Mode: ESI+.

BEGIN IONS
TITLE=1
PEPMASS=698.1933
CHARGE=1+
147.0443 2
175.0391 14 C10H7O3+
207.0654 100 C11H11O4+
END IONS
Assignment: Ion C30H36NO18+, likely [M+NH4]+ of C30H32O18; structure open. Eluted at 6.0 min. Collision energy 30.

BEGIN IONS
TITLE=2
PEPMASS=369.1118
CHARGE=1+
71.9904 3
85.0286 12 C4H5O2+
97.0283 4
127.0386 3
130.0652 74 C9H8N+ indolylmethyl (quinolinium)
145.0496 3
149.0294 3
156.0682 5
162.0373 7 C9H8NS+
173.0292 4
174.0374 24 C10H8NS+
189.0481 4 C10H9N2S+
190.0561 10
207.0589 100 C10H11N2OS+
END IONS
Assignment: Likely 3-Indolylmethyldesulfoglucosinolate, OCC1OC(SC(Cc2c[nH]c3ccccc23)=NO)C(O)C(O)C1O (C16H20N2O6S, [M+H]+). Eluted at 6.1 min. Collision energy 30.
Possible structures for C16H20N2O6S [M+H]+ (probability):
- 3-Indolylmethyldesulfoglucosinolate, OCC1OC(SC(Cc2c[nH]c3ccccc23)=NO)C(O)C(O)C1O: 0.78
- none of these: 0.22

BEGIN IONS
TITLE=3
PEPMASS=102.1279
56.0499 1
58.0654 10 C3H8N+ loss of C3H8
72.0810 3 C4H10N+ loss of C2H6
74.0965 19 C4H12N+ loss of C2H4
84.0809 6
85.0285 1
102.1279 100 C6H16N+ precursor
END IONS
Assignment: Tentatively Triethylamine, CCN(CC)CC (C6H15N, [M+H]+). Class: Organonitrogen compounds. Eluted at 6.2 min. Collision energy 30.
Possible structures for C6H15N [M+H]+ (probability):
- Triethylamine, CCN(CC)CC: 0.51
- none of these: 0.49

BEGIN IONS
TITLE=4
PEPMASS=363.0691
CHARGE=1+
119.0492 6 C8H7O+
147.0441 11 C9H7O2+ coumaroyl acylium
157.0108 54 C4H6NaO5+
175.0392 50 C10H7O3+
207.0654 100 C11H11O4+
229.0473 86 C11H10NaO4+
247.0577 3
363.0683 12 C15H16NaO9+ precursor
END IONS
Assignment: Likely Sinapoyl malate, COc1cc(C=CC(=O)OC(CC(=O)O)C(=O)O)cc(OC)c1O (C15H16O9, [M+Na]+). Class: Cinnamic acids and derivatives. Eluted at 6.1 min. Collision energy 30.
Possible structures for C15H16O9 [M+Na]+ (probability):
- Sinapoyl malate, COc1cc(C=CC(=O)OC(CC(=O)O)C(=O)O)cc(OC)c1O: 0.83
- none of these: 0.17

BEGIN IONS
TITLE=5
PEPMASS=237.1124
83.0492 17 C5H7O+
85.0285 100 C4H5O2+
125.0598 28 C7H9O2+
135.0804 37 C9H11O+
147.0679 10
153.0546 10 C8H9O3+ loss of C5H8O
153.0910 32 C9H13O2+ loss of C4H4O2
160.0757 60
177.0911 51 C11H13O2+ loss of C2H4O2
191.1068 16 C12H15O2+ loss of CH2O2
195.1017 15 C11H15O3+ loss of C2H2O
209.1174 45 C12H17O3+ loss of CO
219.1018 46 C13H15O3+ loss of H2O
237.1122 34 C13H17O4+ precursor
END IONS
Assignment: Ion C13H17O4+, likely [M+H]+ of C13H16O4; structure open. Eluted at 6.1 min. Collision energy 30.

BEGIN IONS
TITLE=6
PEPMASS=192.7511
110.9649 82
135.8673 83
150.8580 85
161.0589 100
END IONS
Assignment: Likely inorganic or metal-containing ion. Eluted at 6.2 min. Collision energy 30.

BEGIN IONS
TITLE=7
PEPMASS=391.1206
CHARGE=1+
196.0636 100 C6H14NO4S+
END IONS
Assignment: Likely MES, O=S(=O)(O)CCN1CCOCC1 (C6H13NO4S, [2M+H]+). This ion alone may not settle the call. Eluted at 6.2 min. Collision energy 30.

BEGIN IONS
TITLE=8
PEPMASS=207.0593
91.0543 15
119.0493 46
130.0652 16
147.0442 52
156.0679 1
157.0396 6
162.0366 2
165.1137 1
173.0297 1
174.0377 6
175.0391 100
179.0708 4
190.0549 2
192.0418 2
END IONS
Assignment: Ion formula C10H11N2OS+; adduct and structure open. A better scan would help confirm this. Much of the strong signal is not assigned to this ion. The spectrum may be mixed. Eluted at 6.1 min. Collision energy 30.

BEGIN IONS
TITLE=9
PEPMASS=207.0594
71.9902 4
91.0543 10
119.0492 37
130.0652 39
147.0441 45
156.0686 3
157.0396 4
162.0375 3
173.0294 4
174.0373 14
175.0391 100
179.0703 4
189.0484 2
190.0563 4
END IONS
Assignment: Ion formula C10H11N2OS+; adduct and structure open. A better scan would help confirm this. Much of the strong signal is not assigned to this ion. The spectrum may be mixed. Eluted at 6.0 min. Collision energy 30.

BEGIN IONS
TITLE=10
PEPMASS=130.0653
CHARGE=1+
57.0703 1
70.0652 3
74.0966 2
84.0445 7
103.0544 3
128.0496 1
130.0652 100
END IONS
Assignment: Ion formula C9H8N+; adduct and structure open. A better scan would help confirm this. Eluted at 6.1 min. Collision energy 30.

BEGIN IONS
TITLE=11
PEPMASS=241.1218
196.0640 100 C6H14NO4S+ loss of C2H7N
241.1221 1 C8H21N2O4S+ precursor
END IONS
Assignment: Ion formula C8H21N2O4S+; adduct and structure open. A better scan would help confirm this. Eluted at 6.3 min. Collision energy 30.

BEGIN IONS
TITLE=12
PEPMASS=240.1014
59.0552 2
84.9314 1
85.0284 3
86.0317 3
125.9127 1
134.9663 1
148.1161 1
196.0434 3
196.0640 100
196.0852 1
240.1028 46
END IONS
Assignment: Ranked ion formulas (unconfirmed): C7H18N3O4S+ (score 0.63, explains 53%). Top candidate: [M+H]+ of C7H17N3O4S. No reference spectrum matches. Eluted at 6.3 min. Collision energy 30.

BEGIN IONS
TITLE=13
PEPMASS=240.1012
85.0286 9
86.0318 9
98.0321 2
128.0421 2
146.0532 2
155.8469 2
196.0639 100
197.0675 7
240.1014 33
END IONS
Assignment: Low-mass fragments fit 85.0286 C4H5O2+. Ranked ion formulas (unconfirmed): C7H18N3O4S+ (score 0.28, explains 54%). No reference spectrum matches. Eluted at 6.3 min. Collision energy 30.

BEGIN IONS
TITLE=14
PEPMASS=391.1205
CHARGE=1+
196.0639 100 C6H14NO4S+
END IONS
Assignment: Likely MES, O=S(=O)(O)CCN1CCOCC1 (C6H13NO4S, [2M+H]+). This ion alone may not settle the call. Eluted at 6.3 min. Collision energy 30.

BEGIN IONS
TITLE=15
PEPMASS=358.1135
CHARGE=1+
60.0558 1
99.0440 1
119.0495 5 C8H7O+
136.0373 2
147.0447 7 C9H7O2+
161.0957 1
164.0942 1
175.0391 35 C10H7O3+
178.0478 3
196.0601 6 C9H10NO4+
207.0333 1
207.0654 100 C11H11O4+
215.0108 4
358.1128 7 C15H20NO9+ precursor
END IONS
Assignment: Tentatively Sinapoyl malate, COc1cc(C=CC(=O)OC(CC(=O)O)C(=O)O)cc(OC)c1O (C15H16O9, [M+NH4]+). Class: Cinnamic acids and derivatives. Eluted at 6.2 min. Collision energy 30.
Possible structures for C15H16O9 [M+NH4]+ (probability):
- Sinapoyl malate, COc1cc(C=CC(=O)OC(CC(=O)O)C(=O)O)cc(OC)c1O: 0.55
- none of these: 0.45

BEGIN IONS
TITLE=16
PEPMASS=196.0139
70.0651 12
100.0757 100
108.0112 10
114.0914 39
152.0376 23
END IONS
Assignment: No confident formula. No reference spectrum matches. The spectrum may be mixed. Eluted at 6.2 min. Collision energy 30.

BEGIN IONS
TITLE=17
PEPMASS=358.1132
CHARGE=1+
87.0442 1
115.0392 2
119.0491 4 C8H7O+
136.0371 10
147.0442 6 C9H7O2+
175.0391 33 C10H7O3+
178.0476 19
182.0269 2
196.0582 36
207.0654 100 C11H11O4+
END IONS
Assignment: Tentatively Sinapoyl malate, COc1cc(C=CC(=O)OC(CC(=O)O)C(=O)O)cc(OC)c1O (C15H16O9, [M+NH4]+). Class: Cinnamic acids and derivatives. Eluted at 6.1 min. Collision energy 30.
Possible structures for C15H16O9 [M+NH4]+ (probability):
- Sinapoyl malate, COc1cc(C=CC(=O)OC(CC(=O)O)C(=O)O)cc(OC)c1O: 0.53
- none of these: 0.47

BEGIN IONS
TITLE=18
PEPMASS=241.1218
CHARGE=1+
196.0639 100 C6H14NO4S+ loss of C2H7N
197.0674 1
END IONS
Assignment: Ion formula probably C8H21N2O4S+. A better scan would help confirm this. Eluted at 6.2 min. Collision energy 30.

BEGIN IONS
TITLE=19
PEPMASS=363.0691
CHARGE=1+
60.0447 2
60.0558 8
119.0492 7 C8H7O+
147.0442 9 C9H7O2+
157.0108 63 C4H6NaO5+
175.0392 46 C10H7O3+
207.0654 95 C11H11O4+
212.8918 13
229.0473 100 C11H10NaO4+
229.0734 2
247.0576 3
304.2005 2
353.3459 2
363.0679 19 C15H16NaO9+ precursor
END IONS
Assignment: Tentatively Sinapoyl malate, COc1cc(C=CC(=O)OC(CC(=O)O)C(=O)O)cc(OC)c1O (C15H16O9, [M+Na]+). Class: Cinnamic acids and derivatives. Eluted at 6.1 min. Collision energy 30.
Possible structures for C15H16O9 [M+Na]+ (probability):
- Sinapoyl malate, COc1cc(C=CC(=O)OC(CC(=O)O)C(=O)O)cc(OC)c1O: 0.67
- none of these: 0.33

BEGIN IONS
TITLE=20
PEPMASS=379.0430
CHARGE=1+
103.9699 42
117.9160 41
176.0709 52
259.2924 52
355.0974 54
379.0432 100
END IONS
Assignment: Ion formula C15H16KO9+; adduct and structure open. This ion alone may not settle the call. Eluted at 6.1 min. Collision energy 30.

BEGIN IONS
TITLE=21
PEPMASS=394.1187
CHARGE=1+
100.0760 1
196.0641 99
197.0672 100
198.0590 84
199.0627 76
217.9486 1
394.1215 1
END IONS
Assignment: No confident formula. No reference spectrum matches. Eluted at 6.3 min. Collision energy 30.

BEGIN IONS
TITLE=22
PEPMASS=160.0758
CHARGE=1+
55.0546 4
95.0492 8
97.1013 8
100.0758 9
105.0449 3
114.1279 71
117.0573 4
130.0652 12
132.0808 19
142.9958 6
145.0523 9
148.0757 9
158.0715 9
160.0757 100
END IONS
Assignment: Ion formula C10H10NO+; adduct and structure open. Eluted at 6.1 min. Collision energy 30.

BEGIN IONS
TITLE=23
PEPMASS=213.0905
54.0544 6
56.0278 6
101.9440 6
169.1114 7
196.0640 100 C6H14NO4S+ loss of NH3
END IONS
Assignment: Ion formula probably C6H17N2O4S+. Eluted at 6.3 min. Collision energy 30.
Possible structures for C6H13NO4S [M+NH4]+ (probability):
- MES, O=S(=O)(O)CCN1CCOCC1: 0.30
- none of these: 0.70

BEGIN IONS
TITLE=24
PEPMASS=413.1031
218.0460 100 C6H13NNaO4S+
END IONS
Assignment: Tentatively MES, O=S(=O)(O)CCN1CCOCC1 or a related isomer (C6H13NO4S, [2M+Na]+). This ion alone may not settle the call. Eluted at 6.3 min. Collision energy 30.

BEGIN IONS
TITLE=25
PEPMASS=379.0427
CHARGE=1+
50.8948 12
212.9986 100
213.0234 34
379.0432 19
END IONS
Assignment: Ion formula C15H16KO9+; adduct and structure open. This ion alone may not settle the call. Eluted at 6.1 min. Collision energy 30.

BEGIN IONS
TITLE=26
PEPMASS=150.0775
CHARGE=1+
61.0108 1
68.0496 2 C4H6N+ loss of C2H2N4
150.0776 100 C6H8N5+ precursor
END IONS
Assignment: Ion C6H8N5+, likely [M+H]+ of C6H7N5; structure open. A better scan would help confirm this. Eluted at 6.1 min. Collision energy 30.
Possible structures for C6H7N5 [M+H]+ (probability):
- CNc1ncnc2nc[nH]c12: 0.15
- none of these: 0.85

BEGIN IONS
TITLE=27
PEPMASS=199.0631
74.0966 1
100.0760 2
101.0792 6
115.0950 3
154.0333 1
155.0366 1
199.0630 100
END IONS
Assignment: Ion formula C6H13FNO3S+; adduct and structure open. What was isolated is the M+1 isotope of that ion. Eluted at 6.3 min. Collision energy 30.

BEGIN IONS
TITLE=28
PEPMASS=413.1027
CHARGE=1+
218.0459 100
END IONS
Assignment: [2M+Na]+ of C6H13NO4S; probably MES, O=S(=O)(O)CCN1CCOCC1 or a near isomer. This ion alone may not settle the call. Eluted at 6.3 min. Collision energy 30.

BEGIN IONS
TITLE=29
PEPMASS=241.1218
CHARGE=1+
196.0639 100 C6H14NO4S+ loss of C2H7N
END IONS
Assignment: Ion formula C8H21N2O4S+; adduct and structure open. A better scan would help confirm this. Eluted at 6.3 min. Collision energy 30.

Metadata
Species: Arabidopsis thaliana
Instrument: Thermo Q Exactive HF hybrid Orbitrap
Method: HILIC amide, positive mode
Material: plant tissue
Data set: Arabidopsis Nit1 knockout metabolomics
Accession: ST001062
